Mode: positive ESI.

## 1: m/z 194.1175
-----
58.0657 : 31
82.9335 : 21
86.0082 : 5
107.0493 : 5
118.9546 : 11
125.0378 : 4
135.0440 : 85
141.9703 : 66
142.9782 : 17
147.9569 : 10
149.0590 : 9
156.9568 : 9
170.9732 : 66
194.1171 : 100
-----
Ion formula C11H16NO2+; adduct and structure open. A better scan would help confirm this. Observed at 2.5 min.

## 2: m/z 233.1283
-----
84.0448 : 100 <C4H6NO+ (piece *C1CCC(=O)N1)>
105.0701 : 72 <C8H9+ (piece *CCc1ccccc1)>
122.0965 : 61 <C8H12N+ (piece *NCCc1ccccc1)>
233.1279 : 15 <C13H17N2O2+ (precursor)>
-----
Likely 5-oxo-N-(2-phenylethyl)pyrrolidine-2-carboxamide, O=C1CCC(C(=O)NCCc2ccccc2)N1 (C13H16N2O2, [M+H]+). Likely class: Carboxylic acids and derivatives. Observed at 2.5 min.
Candidates for C13H16N2O2 [M+H]+, with the chance of each: 5-oxo-N-(2-phenylethyl)pyrrolidine-2-carboxamide, O=C1CCC(C(=O)NCCc2ccccc2)N1 (75%); something else (25%)

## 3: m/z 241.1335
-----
60.0449 : 4 <C2H6NO+ (loss of C13H11N)>
82.0656 : 14 <C5H8N+ (loss of C10H9NO)>
86.0964 : 6 <C5H12N+ (loss of C10H5NO)>
94.0651 : 10 <C6H8N+ (loss of C9H9NO)>
98.8571 : 3
100.0757 : 4 <C5H10NO+ (loss of C10H7N)>
112.0760 : 19 <C6H10NO+ (loss of C9H7N)>
114.0916 : 3 <C6H12NO+ (loss of C9H5N)>
180.1375 : 5
181.0755 : 6 <C12H9N2+ (loss of C3H8O)>
182.0833 : 7 <C12H10N2+•>
195.1489 : 10
223.1230 : 30 <C15H15N2+ (loss of H2O)>
224.8005 : 7
241.1327 : 100 <C15H17N2O+ (precursor)>
-----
C15H17N2O+; most likely C15H16N2O as [M+H]+. No structure assigned. Observed at 2.6 min.
Candidates for C15H16N2O [M+H]+, with the chance of each: 4-(9H-pyrido[3,4-b]indol-1-yl)butan-1-ol, OCCCCc1nccc2c1[nH]c1ccccc12 (22%); CC(O)CCc1nccc2c1[nH]c1ccccc12 (in silico) (3%); 2-methyl-3-(9H-pyrido[3,4-b]indol-1-yl)propan-1-ol, CC(CO)Cc1nccc2c1[nH]c1ccccc12 (3%); something else (72%)

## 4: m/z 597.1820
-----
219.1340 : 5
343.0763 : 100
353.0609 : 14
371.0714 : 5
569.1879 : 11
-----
Precursor loses CO to 569.1879. Ranked ion formulas (unconfirmed): C28H29N4O11+, score 0.12. Observed at 2.6 min.

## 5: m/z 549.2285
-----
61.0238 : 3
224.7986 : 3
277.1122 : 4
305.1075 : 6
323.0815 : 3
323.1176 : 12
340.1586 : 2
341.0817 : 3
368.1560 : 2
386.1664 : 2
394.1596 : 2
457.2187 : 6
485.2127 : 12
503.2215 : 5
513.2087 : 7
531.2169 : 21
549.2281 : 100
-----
Precursor loses 2 H2O to 513.2087, CH2O2 + H2O to 485.2127. Observed at 2.6 min.

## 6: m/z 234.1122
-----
69.0704 : 5 <C5H9+ (loss of C8H7NO3)>
84.0812 : 9 <C5H10N+ (loss of C8H6O3)>
112.0759 : 23 <C6H10NO+ (loss of C7H6O2)>
140.0705 : 100 <C7H10NO2+ (loss of C6H6O)>
149.1074 : 14
219.1502 : 18
234.1119 : 16 <C13H16NO3+ (precursor)>
-----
C13H16NO3+; most likely C13H15NO3 as [M+H]+. No structure assigned. Observed at 2.7 min.
Candidates for C13H15NO3 [M+H]+, with the chance of each: 1-(2-phenoxyethyl)piperidine-2,6-dione, O=C1CCCC(=O)N1CCOc1ccccc1 (17%); something else (83%)

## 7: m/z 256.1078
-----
150.0661 : 76 <C7H8N3O+ (loss of C7H6O)>
178.0610 : 100 <C8H8N3O2+ (loss of C6H6)>
256.1077 : 43 <C14H14N3O2+ (precursor)>
-----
C14H14N3O2+; most likely C14H13N3O2 as [M+H]+. No structure assigned. Observed at 2.7 min.
Candidates for C14H13N3O2 [M+H]+, with the chance of each: Cc1c(O)n2ncc(Cc3ccccc3)c2[nH]c1=O (24%); something else (76%)

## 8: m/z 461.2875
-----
70.0656 : 20 <C4H8N+>
74.0481 : 6
110.0715 : 100 <C5H8N3+>
178.1335 : 22 <C10H16N3+>
183.1500 : 6 <C10H19N2O+>
223.1535 : 9
251.1497 : 12 <C12H19N4O2+>
279.1452 : 6 <C13H19N4O3+ (loss of C10H18N2O)>
306.2155 : 7
316.8117 : 5
348.2016 : 18
426.5201 : 6
-----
Ion formula probably C23H37N6O4+. A better scan would help confirm this. Observed at 2.7 min.

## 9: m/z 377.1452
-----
70.0657 : 7 <C4H8N+>
186.1025 : 18 <C11H12N3+ (loss of C6H9NO6)>
214.0974 : 13 <C12H12N3O+ (loss of C5H9NO5)>
219.8173 : 8
229.0962 : 8
239.0809 : 6 <C14H11N2O2+ (loss of C3H10N2O4)>
244.0951 : 28
257.1030 : 100
282.0876 : 8 <C15H12N3O3+ (loss of C2H9NO3)>
300.0980 : 4 <C15H14N3O4+ (loss of C2H7NO2)>
360.1182 : 7 <C17H18N3O6+ (loss of NH3)>
-----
Likely Riboflavin, Cc1cc2nc3c(=O)[nH]c(=O)nc-3n(CC(O)C(O)C(O)CO)c2cc1C (C17H20N4O6, [M+H]+). Likely class: Pteridines and derivatives. Observed at 2.7 min.
Candidates for C17H20N4O6 [M+H]+, with the chance of each: Riboflavin, Cc1cc2nc3c(=O)[nH]c(=O)nc-3n(CC(O)C(O)C(O)CO)c2cc1C (80%); something else (20%)

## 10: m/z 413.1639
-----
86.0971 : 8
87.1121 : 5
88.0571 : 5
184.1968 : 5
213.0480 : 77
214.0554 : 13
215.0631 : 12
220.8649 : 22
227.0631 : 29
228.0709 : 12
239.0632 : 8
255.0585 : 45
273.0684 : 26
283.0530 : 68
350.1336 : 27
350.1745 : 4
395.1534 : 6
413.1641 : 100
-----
Ranked ion formulas (unconfirmed): C21H27FKN2O3+, score 0.35. Observed at 2.7 min.

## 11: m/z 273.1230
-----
84.0812 : 100 <C5H10N+ (loss of C10H7NO3)>
162.0548 : 37 <C9H8NO2+ (loss of C6H9NO)>
219.9015 : 14
273.1234 : 66 <C15H17N2O3+ (precursor)>
-----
C15H17N2O3+; most likely C15H16N2O3 as [M+H]+. No structure assigned. Observed at 2.7 min.
Candidates for C15H16N2O3 [M+H]+, with the chance of each: 1-amino-N-(2-oxochromen-6-yl)cyclopentane-1-carboxamide, NC1(C(=O)Nc2ccc3oc(=O)ccc3c2)CCCC1 (11%); something else (89%)

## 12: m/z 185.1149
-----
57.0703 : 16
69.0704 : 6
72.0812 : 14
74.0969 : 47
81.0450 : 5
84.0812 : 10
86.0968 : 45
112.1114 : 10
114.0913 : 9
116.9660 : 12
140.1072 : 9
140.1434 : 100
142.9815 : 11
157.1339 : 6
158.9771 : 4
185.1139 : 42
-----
Small ions: 140.1072 C8H14NO+, 114.0913 C6H12NO+, 74.0969 C4H12N+, 57.0703 C4H9+. Observed at 2.7 min.

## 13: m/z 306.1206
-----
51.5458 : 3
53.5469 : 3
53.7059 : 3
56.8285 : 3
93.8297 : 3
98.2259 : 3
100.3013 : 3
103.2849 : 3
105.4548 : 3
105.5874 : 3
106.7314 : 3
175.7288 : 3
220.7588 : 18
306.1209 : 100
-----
Ion formula probably C16H17N3NaO2+. This ion alone may not settle the call. Observed at 2.7 min.

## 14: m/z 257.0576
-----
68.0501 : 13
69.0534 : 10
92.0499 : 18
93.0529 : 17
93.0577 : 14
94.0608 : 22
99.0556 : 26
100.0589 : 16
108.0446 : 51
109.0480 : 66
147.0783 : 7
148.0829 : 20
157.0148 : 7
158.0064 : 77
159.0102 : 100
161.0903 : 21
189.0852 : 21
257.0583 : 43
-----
Small ions: 108.0446 C6H6NO+, 99.0556 C4H7N2O+, 92.0499 C6H6N+. Observed at 2.8 min.

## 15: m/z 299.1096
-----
127.0364 : 6 <C4H8NaO3+ (loss of C8H12O4)>
156.0109 : 4
195.0625 : 37 <C8H12NaO4+ (loss of C4H8O3)>
213.0731 : 60 <C8H14NaO5+ (loss of C4H6O2)>
254.0593 : 3
299.1096 : 100 <C12H20NaO7+ (precursor)>
-----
Likely 3R-[3R-(3R-Hydroxybutyryloxy)-butyryloxy)buteric acid, CC(O)CC(=O)OC(C)CC(=O)OC(C)CC(=O)O (C12H20O7, [M+Na]+). Observed at 2.8 min.
Candidates for C12H20O7 [M+Na]+, with the chance of each: 3R-[3R-(3R-Hydroxybutyryloxy)-butyryloxy)buteric acid, CC(O)CC(=O)OC(C)CC(=O)OC(C)CC(=O)O (70%); something else (30%)

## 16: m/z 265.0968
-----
185.0704 : 1 <C11H9N2O+ (loss of C5H4O)>
206.0837 : 19 <C14H10N2+•>
207.0917 : 4 <C14H11N2+ (loss of C2H2O2)>
219.0914 : 3 <C15H11N2+ (loss of CH2O2)>
235.0866 : 3 <C15H11N2O+ (loss of CH2O)>
247.0863 : 14 <C16H11N2O+ (loss of H2O)>
265.0968 : 100 <C16H13N2O2+ (precursor)>
-----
Likely Perlolyrine, OCc1ccc(-c2nccc3c2[nH]c2ccccc23)o1 (C16H12N2O2, [M+H]+). Observed at 2.9 min.
Candidates for C16H12N2O2 [M+H]+, with the chance of each: Perlolyrine, OCc1ccc(-c2nccc3c2[nH]c2ccccc23)o1 (73%); something else (27%)

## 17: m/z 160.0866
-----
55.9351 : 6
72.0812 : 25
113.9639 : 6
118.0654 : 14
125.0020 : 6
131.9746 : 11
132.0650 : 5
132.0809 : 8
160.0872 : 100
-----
Ion formula probably C9H10N3+. Observed at 2.9 min.

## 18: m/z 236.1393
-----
70.0292 : 6 <C3H4NO+ (loss of C9H14N2O)>
86.0969 : 5 <C5H12N+ (loss of C7H6N2O2)>
180.0768 : 19 <C8H10N3O2+ (loss of C4H8)>
194.0923 : 100 <C9H12N3O2+ (loss of C3H6)>
213.0113 : 14
224.7911 : 10
236.1393 : 86 <C12H18N3O2+ (precursor)>
-----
Ion formula probably C12H18N3O2+. Observed at 2.9 min.

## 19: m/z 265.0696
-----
93.0694 : 6
105.0698 : 9 <C8H9+ (loss of C4HN4NaO2)>
111.0015 : 5
121.0649 : 100 <C8H9O+ (loss of C4HN4NaO)>
135.0791 : 6
143.0724 : 6
145.0761 : 75 <C9H9N2+ (loss of C3HN2NaO2)>
185.0711 : 6 <C11H9N2O+ (loss of CHN2NaO)>
206.0835 : 63
207.0908 : 9
219.0916 : 11
224.7975 : 19
235.0871 : 8
247.0867 : 50
248.0924 : 7
265.0700 : 16 <C12H10N4NaO2+ (precursor)>
-----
Likely lumichrome, Cc1cc2nc3[nH]c(=O)[nH]c(=O)c3nc2cc1C (C12H10N4O2, [M+Na]+). Likely class: Pteridines and derivatives. This ion alone may not settle the call. Observed at 2.9 min.

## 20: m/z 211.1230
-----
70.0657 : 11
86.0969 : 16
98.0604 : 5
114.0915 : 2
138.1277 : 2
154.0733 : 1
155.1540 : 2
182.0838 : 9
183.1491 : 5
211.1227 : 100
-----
C14H15N2+; most likely C14H14N2 as [M+H]+. No structure assigned. Observed at 2.9 min.

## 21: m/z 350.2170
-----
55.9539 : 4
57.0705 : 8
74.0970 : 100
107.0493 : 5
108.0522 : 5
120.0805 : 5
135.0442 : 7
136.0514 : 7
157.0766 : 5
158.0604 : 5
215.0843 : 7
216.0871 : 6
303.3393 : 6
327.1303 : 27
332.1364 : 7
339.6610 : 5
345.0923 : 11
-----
Small ions: 120.0805 C8H10N+, 107.0493 C7H7O+. Observed at 2.9 min.

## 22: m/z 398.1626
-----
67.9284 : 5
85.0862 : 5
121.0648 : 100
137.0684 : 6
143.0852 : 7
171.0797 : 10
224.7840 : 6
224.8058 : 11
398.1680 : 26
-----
Small ions: 143.0852 C11H11+, 121.0648 C8H9O+. Observed at 2.9 min.

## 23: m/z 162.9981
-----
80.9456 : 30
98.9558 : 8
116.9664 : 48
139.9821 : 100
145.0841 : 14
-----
Reads as inorganic or metal-containing ion. Observed at 3.0 min.

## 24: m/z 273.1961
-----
121.0649 : 74 <C8H9O+ (loss of C9H16N2)>
133.8785 : 6
137.0706 : 12 <C7H9N2O+ (loss of C10H16)>
153.1385 : 54 <C9H17N2+ (loss of C8H8O)>
185.1075 : 48 <C12H13N2+ (loss of C5H12O)>
213.1025 : 33
223.0370 : 6
224.7953 : 15
227.1158 : 7
255.1117 : 43
273.1952 : 100 <C17H25N2O+ (precursor)>
-----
Ion formula probably C17H25N2O+. Observed at 3.0 min.

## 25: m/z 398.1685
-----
52.9761 : 3
64.0929 : 3
137.0686 : 32 <C5H10N2NaO+>
167.8658 : 4
255.9581 : 4
256.0941 : 13 <C13H15NNaO3+ (loss of C6H10N2O2)>
276.1567 : 3
398.1681 : 100 <C19H25N3NaO5+ (precursor)>
-----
Ion formula probably C19H25N3NaO5+. Observed at 3.0 min.

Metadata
Organism: Bacillus subtilis
Acquired on: Q Exactive HF
Preparation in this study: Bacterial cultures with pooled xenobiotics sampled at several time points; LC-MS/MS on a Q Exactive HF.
Run details: method: Q Exactive HF; time: time point 1
Project: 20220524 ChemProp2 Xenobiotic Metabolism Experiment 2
